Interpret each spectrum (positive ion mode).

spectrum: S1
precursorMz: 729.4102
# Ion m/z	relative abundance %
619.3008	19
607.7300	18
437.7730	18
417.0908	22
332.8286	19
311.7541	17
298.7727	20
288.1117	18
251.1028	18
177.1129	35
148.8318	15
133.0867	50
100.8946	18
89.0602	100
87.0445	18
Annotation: By mass alone: 89.0602 C4H9O2+, 87.0445 C4H7O2+. Observed at 63 s. Collision energy 35.

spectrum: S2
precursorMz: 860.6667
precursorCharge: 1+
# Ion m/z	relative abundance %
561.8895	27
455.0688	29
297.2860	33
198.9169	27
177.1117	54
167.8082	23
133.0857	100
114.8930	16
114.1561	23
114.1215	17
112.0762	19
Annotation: By mass alone: 112.0762 C6H10NO+. Observed at 51 s. Collision energy 35.

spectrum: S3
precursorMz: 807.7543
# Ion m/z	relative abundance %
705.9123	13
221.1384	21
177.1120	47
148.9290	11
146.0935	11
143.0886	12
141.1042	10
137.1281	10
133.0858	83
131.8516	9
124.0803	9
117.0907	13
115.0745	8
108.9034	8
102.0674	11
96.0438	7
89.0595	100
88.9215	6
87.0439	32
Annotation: By mass alone: 117.0907 C6H13O2+, 89.0595 C4H9O2+, 87.0439 C4H7O2+. Observed at 77 s. Collision energy 35.

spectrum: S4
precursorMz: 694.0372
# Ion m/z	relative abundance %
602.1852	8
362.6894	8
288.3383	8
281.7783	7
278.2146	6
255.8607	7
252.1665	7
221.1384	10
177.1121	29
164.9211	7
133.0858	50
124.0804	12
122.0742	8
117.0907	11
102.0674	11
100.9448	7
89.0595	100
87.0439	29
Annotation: By mass alone: 117.0907 C6H13O2+, 89.0595 C4H9O2+, 87.0439 C4H7O2+. Observed at 76 s. Collision energy 35.

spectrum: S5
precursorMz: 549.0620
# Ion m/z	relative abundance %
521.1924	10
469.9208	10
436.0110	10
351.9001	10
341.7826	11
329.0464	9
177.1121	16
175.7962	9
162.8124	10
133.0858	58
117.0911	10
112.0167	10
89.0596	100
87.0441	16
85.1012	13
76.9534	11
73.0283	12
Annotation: By mass alone: 117.0911 C6H13O2+, 89.0596 C4H9O2+, 87.0441 C4H7O2+, 85.1012 C6H13+, 73.0283 C3H5O2+. The spectrum may be mixed. Observed at 10 s. Collision energy 35.

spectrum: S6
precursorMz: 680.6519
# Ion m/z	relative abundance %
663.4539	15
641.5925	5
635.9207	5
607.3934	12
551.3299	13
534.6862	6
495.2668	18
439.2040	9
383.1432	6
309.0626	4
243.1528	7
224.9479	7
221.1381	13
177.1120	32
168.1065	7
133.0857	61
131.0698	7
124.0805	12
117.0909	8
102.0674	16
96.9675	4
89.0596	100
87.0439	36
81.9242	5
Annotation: By mass alone: 117.0909 C6H13O2+, 89.0596 C4H9O2+, 87.0439 C4H7O2+. The spectrum may be mixed. Observed at 78 s. Collision energy 35.

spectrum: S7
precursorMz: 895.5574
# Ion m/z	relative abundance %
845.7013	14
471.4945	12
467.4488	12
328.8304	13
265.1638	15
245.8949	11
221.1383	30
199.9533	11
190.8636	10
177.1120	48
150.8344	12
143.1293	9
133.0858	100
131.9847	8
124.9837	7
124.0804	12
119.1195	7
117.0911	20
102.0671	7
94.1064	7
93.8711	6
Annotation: By mass alone: 117.0911 C6H13O2+. Observed at 79 s. Collision energy 35.

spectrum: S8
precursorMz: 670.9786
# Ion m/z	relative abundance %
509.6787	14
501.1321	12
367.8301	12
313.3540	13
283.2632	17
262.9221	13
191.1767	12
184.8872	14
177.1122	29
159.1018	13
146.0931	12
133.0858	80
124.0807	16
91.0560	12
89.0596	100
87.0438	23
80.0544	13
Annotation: By mass alone: 159.1018 C8H15O3+, 89.0596 C4H9O2+, 87.0438 C4H7O2+. Observed at 44 s. Collision energy 35.

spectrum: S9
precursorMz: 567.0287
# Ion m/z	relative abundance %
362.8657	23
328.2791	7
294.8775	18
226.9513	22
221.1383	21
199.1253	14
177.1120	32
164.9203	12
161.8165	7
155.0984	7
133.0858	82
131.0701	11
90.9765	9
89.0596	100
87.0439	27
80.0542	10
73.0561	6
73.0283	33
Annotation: Reads as inorganic or metal-containing ion. A better scan would help confirm this. Confidence 0.78. The spectrum may be mixed. Observed at 48 s. Collision energy 35.

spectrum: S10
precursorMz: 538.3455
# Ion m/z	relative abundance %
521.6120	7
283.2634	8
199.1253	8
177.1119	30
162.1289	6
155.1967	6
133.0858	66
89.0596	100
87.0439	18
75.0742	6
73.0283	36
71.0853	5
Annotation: By mass alone: 89.0596 C4H9O2+, 87.0439 C4H7O2+, 73.0283 C3H5O2+. The spectrum may be mixed. Observed at 9 s. Collision energy 35.

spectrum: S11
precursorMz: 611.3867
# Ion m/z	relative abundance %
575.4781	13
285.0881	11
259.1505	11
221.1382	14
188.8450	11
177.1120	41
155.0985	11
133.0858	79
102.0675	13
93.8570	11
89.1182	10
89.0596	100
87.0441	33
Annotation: By mass alone: 89.0596 C4H9O2+, 87.0441 C4H7O2+. The spectrum may be mixed. Observed at 61 s. Collision energy 35.

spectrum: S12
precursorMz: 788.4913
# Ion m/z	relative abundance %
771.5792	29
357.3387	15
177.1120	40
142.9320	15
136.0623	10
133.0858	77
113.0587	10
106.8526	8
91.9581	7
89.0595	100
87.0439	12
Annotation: By mass alone: 89.0595 C4H9O2+, 87.0439 C4H7O2+. Observed at 13 s. Collision energy 35.

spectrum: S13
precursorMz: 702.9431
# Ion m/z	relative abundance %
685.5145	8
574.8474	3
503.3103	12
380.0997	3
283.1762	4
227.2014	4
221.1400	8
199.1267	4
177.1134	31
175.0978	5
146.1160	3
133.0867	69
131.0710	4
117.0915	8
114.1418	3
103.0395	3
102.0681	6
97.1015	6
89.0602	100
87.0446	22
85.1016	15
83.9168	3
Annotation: By mass alone: 117.0915 C6H13O2+, 97.1015 C7H13+, 89.0602 C4H9O2+, 87.0446 C4H7O2+, 85.1016 C6H13+. Observed at 20 s. Collision energy 35.

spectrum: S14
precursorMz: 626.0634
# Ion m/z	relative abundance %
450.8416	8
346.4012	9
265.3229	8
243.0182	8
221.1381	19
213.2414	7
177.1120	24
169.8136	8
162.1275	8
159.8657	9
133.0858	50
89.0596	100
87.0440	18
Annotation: By mass alone: 162.1275 C11H16N+, 89.0596 C4H9O2+, 87.0440 C4H7O2+. The spectrum may be mixed. Observed at 70 s. Collision energy 35.

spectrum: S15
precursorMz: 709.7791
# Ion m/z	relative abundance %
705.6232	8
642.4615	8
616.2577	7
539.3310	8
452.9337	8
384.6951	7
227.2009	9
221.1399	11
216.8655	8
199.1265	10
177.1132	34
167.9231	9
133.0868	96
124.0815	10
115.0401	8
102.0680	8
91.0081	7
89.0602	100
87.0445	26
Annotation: By mass alone: 89.0602 C4H9O2+, 87.0445 C4H7O2+. Observed at 86 s. Collision energy 35.

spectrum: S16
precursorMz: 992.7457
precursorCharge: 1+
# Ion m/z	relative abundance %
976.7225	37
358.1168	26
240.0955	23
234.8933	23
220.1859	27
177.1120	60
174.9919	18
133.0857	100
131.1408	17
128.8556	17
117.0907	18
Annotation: By mass alone: 117.0907 C6H13O2+. Observed at 41 s. Collision energy 35.

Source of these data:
Source: Homo sapiens
MS platform: Obitrap ID-X Tribrid
This injection: clinical group: deceased body donor; method: reversed-phase C18, positive ESI, lipidomics; material: tibial bone; time: 2-10 days (fresh, pre-placement); decomposition stage: Fresh
Study: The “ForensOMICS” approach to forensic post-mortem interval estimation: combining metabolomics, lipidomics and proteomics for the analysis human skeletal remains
